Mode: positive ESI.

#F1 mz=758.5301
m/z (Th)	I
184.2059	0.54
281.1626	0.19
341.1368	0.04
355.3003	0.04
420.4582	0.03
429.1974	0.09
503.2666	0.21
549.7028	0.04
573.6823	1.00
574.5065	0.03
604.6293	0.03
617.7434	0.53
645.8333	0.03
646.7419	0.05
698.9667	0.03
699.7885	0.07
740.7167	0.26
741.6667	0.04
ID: Best ion formula, uncertain: C41H77NO9P+. Another ion of the same compound would help confirm this. Much of the strong signal is not assigned to this ion. Retention time: 45.4 min.

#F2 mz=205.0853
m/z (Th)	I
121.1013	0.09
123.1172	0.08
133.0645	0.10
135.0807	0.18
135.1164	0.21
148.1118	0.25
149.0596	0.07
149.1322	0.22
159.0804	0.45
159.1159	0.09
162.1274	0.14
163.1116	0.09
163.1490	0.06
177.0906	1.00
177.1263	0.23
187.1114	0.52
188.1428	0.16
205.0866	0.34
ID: Best ion formula, uncertain: C12H13O3+. Retention time: 45.7 min.

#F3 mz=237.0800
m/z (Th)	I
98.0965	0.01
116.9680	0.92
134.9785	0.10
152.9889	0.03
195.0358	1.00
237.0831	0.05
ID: Probably not a sample metabolite as such: calcium adduct ion, CaC8H21O3S+. Retention time: 45.7 min.

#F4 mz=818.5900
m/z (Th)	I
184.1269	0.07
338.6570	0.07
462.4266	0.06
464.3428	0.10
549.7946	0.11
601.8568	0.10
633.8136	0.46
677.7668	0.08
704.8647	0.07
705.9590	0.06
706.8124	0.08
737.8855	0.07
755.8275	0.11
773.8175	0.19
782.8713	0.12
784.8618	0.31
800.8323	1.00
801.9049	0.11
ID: Best ion formula, uncertain: C44H85NO10P+. This scan alone may not settle the call. Much of the strong signal is not assigned to this ion. Retention time: 45.8 min.

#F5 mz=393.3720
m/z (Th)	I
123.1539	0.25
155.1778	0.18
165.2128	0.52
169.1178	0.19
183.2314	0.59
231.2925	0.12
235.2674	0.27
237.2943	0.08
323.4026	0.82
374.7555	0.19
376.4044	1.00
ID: Best ion formula, uncertain: C26H49O2+. This scan alone may not settle the call. Much of the strong signal is not assigned to this ion. Retention time: 46.2 min.

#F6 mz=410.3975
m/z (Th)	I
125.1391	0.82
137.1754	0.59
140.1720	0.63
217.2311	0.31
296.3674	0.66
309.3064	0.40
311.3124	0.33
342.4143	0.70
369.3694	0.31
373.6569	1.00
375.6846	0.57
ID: Best ion formula, uncertain: C26H52NO2+. This scan alone may not settle the call. Much of the strong signal is not assigned to this ion. Retention time: 46.3 min.

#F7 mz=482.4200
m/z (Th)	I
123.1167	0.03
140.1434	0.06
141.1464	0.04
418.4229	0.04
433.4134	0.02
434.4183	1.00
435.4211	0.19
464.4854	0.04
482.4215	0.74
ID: Precursor loses CH4S to 434.4183. Fragments with one fitting formula: 140.1434 C9H18N+. Retention time: 46.3 min.

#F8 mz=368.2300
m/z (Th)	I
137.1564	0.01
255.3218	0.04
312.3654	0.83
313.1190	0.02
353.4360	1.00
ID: Best ion formula, uncertain: C24H31O3+. What was isolated is the M+1 isotope of that ion. Retention time: 46.6 min.

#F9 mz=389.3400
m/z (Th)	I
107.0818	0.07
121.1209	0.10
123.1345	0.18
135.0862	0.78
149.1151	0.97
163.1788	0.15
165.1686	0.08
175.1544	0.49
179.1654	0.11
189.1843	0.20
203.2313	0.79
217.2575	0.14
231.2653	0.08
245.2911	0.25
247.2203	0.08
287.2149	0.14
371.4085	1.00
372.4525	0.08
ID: Best ion formula, uncertain: C26H45O2+. This scan alone may not settle the call. Much of the strong signal is not assigned to this ion. Retention time: 46.8 min.

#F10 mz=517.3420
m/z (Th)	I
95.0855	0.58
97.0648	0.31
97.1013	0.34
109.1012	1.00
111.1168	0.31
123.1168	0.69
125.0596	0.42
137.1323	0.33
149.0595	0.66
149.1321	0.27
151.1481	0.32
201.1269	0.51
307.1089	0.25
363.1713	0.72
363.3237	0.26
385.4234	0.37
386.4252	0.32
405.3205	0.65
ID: Fragments with one fitting formula: 151.1481 C11H19+, 149.1321 C11H17+, 137.1323 C10H17+, 123.1168 C9H15+, 111.1168 C8H15+, 109.1012 C8H13+, 97.1013 C7H13+, 95.0855 C7H11+. Candidate ion formulas, none certain: C33H45N2O3+ 0.15. Retention time: 47.0 min.

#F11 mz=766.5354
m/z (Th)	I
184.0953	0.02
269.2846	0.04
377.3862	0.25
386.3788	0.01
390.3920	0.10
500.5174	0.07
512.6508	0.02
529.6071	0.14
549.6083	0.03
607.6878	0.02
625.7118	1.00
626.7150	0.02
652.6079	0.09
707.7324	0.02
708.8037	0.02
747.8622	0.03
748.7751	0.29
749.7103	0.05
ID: Best ion formula, uncertain: C43H77NO8P+. Much of the strong signal is not assigned to this ion. Retention time: 47.0 min.

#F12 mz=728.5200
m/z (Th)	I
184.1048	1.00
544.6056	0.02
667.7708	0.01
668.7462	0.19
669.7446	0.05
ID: Best ion formula, uncertain: C40H75NO8P+. This scan alone may not settle the call. Much of the strong signal is not assigned to this ion. Retention time: 47.9 min.

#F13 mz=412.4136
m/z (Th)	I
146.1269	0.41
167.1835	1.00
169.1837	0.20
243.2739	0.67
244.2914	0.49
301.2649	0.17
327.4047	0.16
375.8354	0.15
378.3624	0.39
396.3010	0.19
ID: Best ion formula, uncertain: C26H54NO2+. Much of the strong signal is not assigned to this ion. Retention time: 48.0 min.

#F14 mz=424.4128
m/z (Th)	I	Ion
95.0856	0.04	C7H11+
97.1013	0.02	C7H13+
98.0598	0.04	C5H8NO+
109.1011	0.02	C8H13+
112.0757	0.03	C6H10NO+
113.0594	0.02	C6H9O2+
113.0833	0.02
123.1169	0.02	C9H15+
125.0960	0.09	C8H13O+
127.0989	0.02
127.1115	0.02	C8H15O+
169.1332	0.02
310.3447	0.02	C21H44N+
312.3619	0.08	C21H46N+
367.1089	0.07
368.1123	0.34
406.4041	0.21	C27H52NO+
424.4146	1.00	precursor
ID: Best ion formula, uncertain: C27H54NO2+. This scan alone may not settle the call. Retention time: 48.2 min.

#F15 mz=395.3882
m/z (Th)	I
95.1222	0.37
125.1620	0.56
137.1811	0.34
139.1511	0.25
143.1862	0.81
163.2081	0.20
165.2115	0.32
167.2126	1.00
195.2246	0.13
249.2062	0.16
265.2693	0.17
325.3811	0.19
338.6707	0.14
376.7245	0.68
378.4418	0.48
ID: The ion is C26H51O2+. This scan alone may not settle the call. Much of the strong signal is not assigned to this ion. Retention time: 48.4 min.

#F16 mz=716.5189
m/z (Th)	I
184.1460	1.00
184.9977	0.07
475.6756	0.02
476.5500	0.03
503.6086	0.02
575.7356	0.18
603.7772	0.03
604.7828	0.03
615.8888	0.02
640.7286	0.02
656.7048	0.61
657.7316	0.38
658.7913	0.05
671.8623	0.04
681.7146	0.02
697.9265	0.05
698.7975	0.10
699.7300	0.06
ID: Best ion formula, uncertain: C39H75NO8P+. Retention time: 48.6 min.

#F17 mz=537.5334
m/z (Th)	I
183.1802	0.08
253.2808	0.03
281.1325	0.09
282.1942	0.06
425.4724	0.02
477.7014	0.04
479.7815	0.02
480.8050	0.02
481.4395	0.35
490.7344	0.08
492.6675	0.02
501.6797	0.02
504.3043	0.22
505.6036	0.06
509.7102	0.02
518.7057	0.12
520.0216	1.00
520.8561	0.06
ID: Best ion formula, uncertain: C34H69N2O2+. This scan alone may not settle the call. Much of the strong signal is not assigned to this ion. Retention time: 48.7 min.

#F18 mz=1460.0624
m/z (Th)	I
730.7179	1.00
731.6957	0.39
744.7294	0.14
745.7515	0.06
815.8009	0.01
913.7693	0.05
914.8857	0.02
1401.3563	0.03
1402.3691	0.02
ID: The ion is C80H153N2O16P2+. Another ion of the same compound would help confirm this. Much of the strong signal is not assigned to this ion. Retention time: 49.2 min.

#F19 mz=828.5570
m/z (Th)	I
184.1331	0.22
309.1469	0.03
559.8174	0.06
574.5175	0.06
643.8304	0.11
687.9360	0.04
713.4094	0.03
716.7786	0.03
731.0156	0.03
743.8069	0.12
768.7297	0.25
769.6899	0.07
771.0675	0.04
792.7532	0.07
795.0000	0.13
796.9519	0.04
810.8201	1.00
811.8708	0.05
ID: Best ion formula, uncertain: C41H83NO13P+. Much of the strong signal is not assigned to this ion. Retention time: 49.3 min.

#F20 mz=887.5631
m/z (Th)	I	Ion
95.9515	0.05
118.8396	0.05
144.1515	0.05
227.2006	0.21	C14H27O2+
340.3498	0.10
345.2777	0.14	C23H37O2+
553.4903	0.07
557.4494	0.07
571.5119	0.11	C38H67O3+
593.0795	0.06
601.7556	0.06
605.3632	0.06	C27H58O12P+
627.5347	1.00	C41H71O4+
809.1566	0.05
ID: Likely formula C47H83O13P ([M+H]+, ion C47H84O13P+). Retention time: 49.4 min.

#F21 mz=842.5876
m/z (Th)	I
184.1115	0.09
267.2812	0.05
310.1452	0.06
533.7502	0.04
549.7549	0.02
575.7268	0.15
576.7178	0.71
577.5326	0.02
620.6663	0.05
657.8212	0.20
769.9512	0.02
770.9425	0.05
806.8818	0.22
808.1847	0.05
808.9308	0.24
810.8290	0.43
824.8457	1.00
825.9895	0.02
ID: Best ion formula, uncertain: C46H85NO10P+. This scan alone may not settle the call. Much of the strong signal is not assigned to this ion. Retention time: 49.7 min.

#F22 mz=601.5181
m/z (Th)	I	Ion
91.0542	0.11	C7H7+
93.0699	0.38	C7H9+
95.0855	0.60	C7H11+
97.1012	0.20	C7H13+
107.0854	0.31	C8H11+
109.1011	0.39	C8H13+
111.1167	0.09	C8H15+
121.1011	0.34	C9H13+
123.1168	0.18	C9H15+
131.0854	0.12	C10H11+
135.1166	0.20	C10H15+
159.1165	0.11	C12H15+
177.1635	0.22	C13H21+
243.2107	0.10	C18H27+
313.2737	0.40	C19H37O3+
341.3046	1.00	C21H41O3+
395.3148	0.11	C24H43O4+
601.5184	0.62	precursor
ID: Best ion formula, uncertain: C39H69O4+. Retention time: 50.2 min.

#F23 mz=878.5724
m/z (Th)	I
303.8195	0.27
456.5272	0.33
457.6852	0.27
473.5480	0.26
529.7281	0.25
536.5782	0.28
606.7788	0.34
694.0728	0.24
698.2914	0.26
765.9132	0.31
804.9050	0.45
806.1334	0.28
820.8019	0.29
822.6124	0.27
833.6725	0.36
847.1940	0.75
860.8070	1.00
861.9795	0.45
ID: Best ion formula, uncertain: C45H85NO13P+. Another ion of the same compound would help confirm this. Much of the strong signal is not assigned to this ion. Retention time: 50.3 min.

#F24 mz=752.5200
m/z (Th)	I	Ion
104.1070	0.01
124.9998	0.03
146.9817	0.29
184.0732	1.00	C5H15NO4P+
311.2579	0.01
439.2217	0.02
547.4719	0.11	C35H63O4+
569.4538	0.20
693.4462	0.03
ID: Best ion formula, uncertain: C42H75NO8P+. Retention time: 50.6 min.

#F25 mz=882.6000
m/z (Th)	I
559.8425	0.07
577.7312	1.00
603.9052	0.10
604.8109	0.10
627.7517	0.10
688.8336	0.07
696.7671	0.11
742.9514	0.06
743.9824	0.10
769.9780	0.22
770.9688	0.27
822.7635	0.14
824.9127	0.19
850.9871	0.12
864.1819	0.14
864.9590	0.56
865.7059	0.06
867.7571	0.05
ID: Best ion formula, uncertain: C45H89NO13P+. Another ion of the same compound would help confirm this. Much of the strong signal is not assigned to this ion. Retention time: 50.6 min.

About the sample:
Species: Homo sapiens
Instrument: LTQ Orbitrap Velos
Study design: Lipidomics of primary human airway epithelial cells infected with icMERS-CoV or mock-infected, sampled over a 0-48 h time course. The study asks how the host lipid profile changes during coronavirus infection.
This injection: material: primary human airway epithelial cells; treatment: mock infection; time: 12 h; method: lipidomics LC-MS/MS positive mode, HSS T3 column, LTQ Orbitrap Velos
Data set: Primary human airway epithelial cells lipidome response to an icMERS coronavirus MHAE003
